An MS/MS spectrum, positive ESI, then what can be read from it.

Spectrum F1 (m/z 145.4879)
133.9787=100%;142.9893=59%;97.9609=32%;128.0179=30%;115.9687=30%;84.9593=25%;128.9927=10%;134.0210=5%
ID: Likely inorganic or metal-containing ion. A better scan would help confirm this. Confidence 0.73. Retention time: 4.3 min.

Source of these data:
Source: Homo sapiens
MS platform: maXis
Material: facial skin swab
Method: C18 reverse phase, ESI positive, maXis
Extract: ethanol-water 1:1
Clinical group: healthy
Study: Shiseido skin samples
